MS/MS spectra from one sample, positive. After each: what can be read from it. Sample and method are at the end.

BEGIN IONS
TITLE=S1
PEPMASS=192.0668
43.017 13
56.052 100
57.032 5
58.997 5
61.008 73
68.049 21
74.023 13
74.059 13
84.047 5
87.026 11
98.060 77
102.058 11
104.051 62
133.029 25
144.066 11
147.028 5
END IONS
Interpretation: Tentatively N-acetyl-dl-methionine, CSCCC(NC(C)=O)C(=O)O (C7H13NO3S, [M+H]+). Likely class: Carboxylic acids and derivatives. (p = 0.57). Retention 3.7 min.
Peak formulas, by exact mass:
  144.066 = C6H10NO3+ loss of CH4S
  104.051 = C4H10NS+ loss of C3H4O3
  98.060 = C5H8NO+ loss of C2H6O2S
  87.026 = C4H7S+
  74.059 = C3H8NO+
  74.023 = C2H4NO2+
  68.049 = C4H6N+
  57.032 = C3H5O+
  43.017 = C2H3O+
Ranked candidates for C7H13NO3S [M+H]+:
  N-acetyl-dl-methionine, CSCCC(NC(C)=O)C(=O)O 57%
  other 43%

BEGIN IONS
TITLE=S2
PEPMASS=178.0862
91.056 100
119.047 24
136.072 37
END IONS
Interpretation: Ion formula C10H12NO2+; adduct and structure open. This scan alone may not settle the call. Some main peaks are unassigned, so the spectrum may be mixed. Retention 3.8 min.

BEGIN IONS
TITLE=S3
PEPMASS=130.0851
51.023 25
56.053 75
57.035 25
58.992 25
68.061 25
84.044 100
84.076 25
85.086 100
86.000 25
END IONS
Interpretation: Mass differences fit C2H6O to 84.044. Small ions: 84.044 C4H6NO+. The spectrum may be mixed. Retention 3.7 min.

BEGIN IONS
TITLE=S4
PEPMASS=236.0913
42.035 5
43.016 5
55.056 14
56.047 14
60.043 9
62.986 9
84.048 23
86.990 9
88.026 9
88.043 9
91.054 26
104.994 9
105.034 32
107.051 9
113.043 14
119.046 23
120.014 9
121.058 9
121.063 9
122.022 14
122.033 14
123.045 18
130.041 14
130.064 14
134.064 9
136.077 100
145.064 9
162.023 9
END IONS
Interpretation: Ion formula probably C12H14NO4+. Retention 3.8 min.

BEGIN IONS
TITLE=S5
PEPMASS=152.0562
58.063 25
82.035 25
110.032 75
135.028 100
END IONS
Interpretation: Ion formula C5H6N5O+; adduct and structure open. Retention 3.8 min.

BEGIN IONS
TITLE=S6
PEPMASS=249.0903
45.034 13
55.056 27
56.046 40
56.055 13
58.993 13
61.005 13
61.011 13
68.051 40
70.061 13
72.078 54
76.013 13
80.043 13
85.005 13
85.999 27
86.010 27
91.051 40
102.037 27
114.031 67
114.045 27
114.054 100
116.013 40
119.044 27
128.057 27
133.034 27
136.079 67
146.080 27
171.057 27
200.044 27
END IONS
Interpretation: Ion formula probably C9H17N2O4S+. Likely class: Carboxylic acids and derivatives. This scan alone may not settle the call. (p = 0.70). Retention 3.8 min.
Peak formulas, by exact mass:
  171.057 = C7H11N2OS+ loss of C2H6O3
  146.080 = C6H12NO3+
  136.079 = C5H14NOS+
  119.044 = C3H7N2O3+
  114.054 = C5H8NO2+
  102.037 = C4H8NS+
  91.051 = C2H7N2O2+
  61.011 = C2H5S+
  45.034 = C2H5O+
Ranked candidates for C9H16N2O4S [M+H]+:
  2-[(2-acetamidoacetyl)amino]-4-methylsulfanylbutanoic acid, CSCCC(NC(=O)CNC(C)=O)C(=O)O 11%
  CSCCC(NC(=O)C(N)C(C)=O)C(=O)O (in silico) 3%
  other 86%

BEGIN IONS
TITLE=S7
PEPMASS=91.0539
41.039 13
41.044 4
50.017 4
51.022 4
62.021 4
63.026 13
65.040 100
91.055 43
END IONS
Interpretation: Ion formula C7H7+; adduct and structure open. May be an in-source fragment. Some main peaks are unassigned, so the spectrum may be mixed. Retention 3.8 min.

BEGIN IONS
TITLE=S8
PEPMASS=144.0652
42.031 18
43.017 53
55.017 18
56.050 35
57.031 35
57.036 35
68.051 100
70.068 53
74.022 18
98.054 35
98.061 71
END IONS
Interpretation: Ion formula probably C6H10NO3+. May be an in-source fragment. Some main peaks are unassigned, so the spectrum may be mixed. Retention 3.8 min.

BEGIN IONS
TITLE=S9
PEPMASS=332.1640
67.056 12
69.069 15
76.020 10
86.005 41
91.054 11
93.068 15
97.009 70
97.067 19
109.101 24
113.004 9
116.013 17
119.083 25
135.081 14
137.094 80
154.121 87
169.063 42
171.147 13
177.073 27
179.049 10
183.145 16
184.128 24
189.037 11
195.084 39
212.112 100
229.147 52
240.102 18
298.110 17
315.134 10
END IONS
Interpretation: Small ions: 69.069 C5H9+. Retention 3.8 min.

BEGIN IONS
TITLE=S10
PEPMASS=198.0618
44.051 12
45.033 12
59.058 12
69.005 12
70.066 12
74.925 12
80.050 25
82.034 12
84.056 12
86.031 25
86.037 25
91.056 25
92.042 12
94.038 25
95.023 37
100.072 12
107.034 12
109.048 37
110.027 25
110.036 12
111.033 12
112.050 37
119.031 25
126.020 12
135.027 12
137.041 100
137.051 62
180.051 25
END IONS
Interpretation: Ion formula probably C6H8N5O3+. This spectrum alone may not be enough to confirm it. Some main peaks are unassigned, so the spectrum may be mixed. Retention 3.8 min.

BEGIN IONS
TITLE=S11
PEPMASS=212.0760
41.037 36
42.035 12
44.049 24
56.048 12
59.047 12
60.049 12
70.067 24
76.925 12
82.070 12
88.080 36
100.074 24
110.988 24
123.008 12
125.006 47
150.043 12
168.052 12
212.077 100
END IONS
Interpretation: Ion formula probably C7H16NO4S+. What was isolated is the M+2 isotope of that ion. Retention 3.8 min.

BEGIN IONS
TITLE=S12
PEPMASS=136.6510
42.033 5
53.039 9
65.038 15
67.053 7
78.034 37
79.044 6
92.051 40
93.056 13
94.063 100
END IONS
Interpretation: No annotation. The spectrum may be mixed. Retention 3.8 min.

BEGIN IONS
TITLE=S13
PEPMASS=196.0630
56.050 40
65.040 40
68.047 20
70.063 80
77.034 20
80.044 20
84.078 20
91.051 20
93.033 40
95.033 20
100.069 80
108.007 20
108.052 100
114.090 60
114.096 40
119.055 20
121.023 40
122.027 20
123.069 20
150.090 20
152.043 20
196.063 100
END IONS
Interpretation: Ion formula C6H14NO4S+; adduct and structure open. This scan alone may not settle the call. Some main peaks are unassigned, so the spectrum may be mixed. Retention 3.8 min.

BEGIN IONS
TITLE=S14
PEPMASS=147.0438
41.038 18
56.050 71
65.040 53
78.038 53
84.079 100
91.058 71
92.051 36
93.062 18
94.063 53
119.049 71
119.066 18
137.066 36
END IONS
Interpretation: Mass differences fit CO to 119.049. Small ions: 56.050 C3H6N+, 41.038 C3H5+. Retention 3.8 min.

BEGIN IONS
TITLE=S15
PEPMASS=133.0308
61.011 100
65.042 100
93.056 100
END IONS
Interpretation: Ion formula C5H9O2S+; adduct and structure open. May be an in-source fragment. Some main peaks are unassigned, so the spectrum may be mixed. Retention 3.8 min.

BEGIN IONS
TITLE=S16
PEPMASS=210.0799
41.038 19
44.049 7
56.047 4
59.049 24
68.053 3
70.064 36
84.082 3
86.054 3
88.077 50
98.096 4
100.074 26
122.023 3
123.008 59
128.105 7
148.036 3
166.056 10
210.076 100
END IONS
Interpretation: Small ions: 98.096 C6H12N+, 70.064 C4H8N+, 59.049 C3H7O+, 44.049 C2H6N+, 41.038 C3H5+. Retention 3.8 min.

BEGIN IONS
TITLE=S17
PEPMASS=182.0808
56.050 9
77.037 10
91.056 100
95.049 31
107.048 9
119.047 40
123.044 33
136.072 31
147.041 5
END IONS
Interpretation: Ion formula C9H12NO3+; adduct and structure open. This ion alone may not settle the call. Retention 3.8 min.

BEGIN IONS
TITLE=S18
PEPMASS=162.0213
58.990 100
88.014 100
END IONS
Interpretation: Ion formula probably C5H8NO3S+. May be an in-source fragment. (p = 0.63). Retention 3.8 min.

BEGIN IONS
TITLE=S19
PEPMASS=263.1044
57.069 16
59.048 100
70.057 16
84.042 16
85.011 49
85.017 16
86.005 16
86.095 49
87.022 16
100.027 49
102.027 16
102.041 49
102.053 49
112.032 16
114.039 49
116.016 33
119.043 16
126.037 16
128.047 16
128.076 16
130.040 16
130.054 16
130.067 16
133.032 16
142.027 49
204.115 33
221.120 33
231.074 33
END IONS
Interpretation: Small ions: 59.048 C3H7O+, 57.069 C4H9+. Retention 3.7 min.

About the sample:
Sample origin: Homo sapiens
Acquired on: ABI Sciex 6600 TripleTOF
Strain: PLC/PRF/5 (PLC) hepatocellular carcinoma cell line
Genotype: circLARP2 knockout
Material: Cultured cells
Run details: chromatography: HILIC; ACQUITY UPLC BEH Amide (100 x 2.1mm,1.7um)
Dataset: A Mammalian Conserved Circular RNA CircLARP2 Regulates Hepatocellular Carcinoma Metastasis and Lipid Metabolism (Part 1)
